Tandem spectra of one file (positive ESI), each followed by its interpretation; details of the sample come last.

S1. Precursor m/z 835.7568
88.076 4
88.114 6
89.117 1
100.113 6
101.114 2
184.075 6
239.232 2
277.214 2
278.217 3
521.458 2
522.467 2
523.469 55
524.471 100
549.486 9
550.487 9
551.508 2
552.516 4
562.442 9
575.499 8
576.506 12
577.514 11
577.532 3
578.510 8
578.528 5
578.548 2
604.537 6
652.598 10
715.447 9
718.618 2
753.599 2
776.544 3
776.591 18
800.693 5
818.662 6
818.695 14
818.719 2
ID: Best ion formula, uncertain: C52H100NO6+. The selected precursor is its M+1 isotope peak. Retention time: 574 s.

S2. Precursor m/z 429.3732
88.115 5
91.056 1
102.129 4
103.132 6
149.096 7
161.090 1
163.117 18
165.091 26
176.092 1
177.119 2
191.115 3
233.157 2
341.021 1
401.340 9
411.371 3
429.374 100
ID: Composition C29H49O2+; not identified further. A better scan would help confirm this. Estimated probability 0.95. Retention time: 584 s.
Peak formulas, by exact mass: 429.374 C29H49O2+ (precursor); 401.340 C27H45O2+ loss of C2H4; 165.091 C10H13O2+; 149.096 C10H13O+

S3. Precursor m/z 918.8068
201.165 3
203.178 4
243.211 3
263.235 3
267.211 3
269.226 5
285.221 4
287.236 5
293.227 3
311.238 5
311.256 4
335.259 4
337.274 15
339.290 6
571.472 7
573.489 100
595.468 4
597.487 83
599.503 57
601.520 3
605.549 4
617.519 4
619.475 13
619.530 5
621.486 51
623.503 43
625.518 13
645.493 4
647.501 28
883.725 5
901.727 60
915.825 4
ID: Best ion formula, uncertain: C57H108NO7+. Retention time: 588 s.

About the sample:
Run type: pooled QC
Method: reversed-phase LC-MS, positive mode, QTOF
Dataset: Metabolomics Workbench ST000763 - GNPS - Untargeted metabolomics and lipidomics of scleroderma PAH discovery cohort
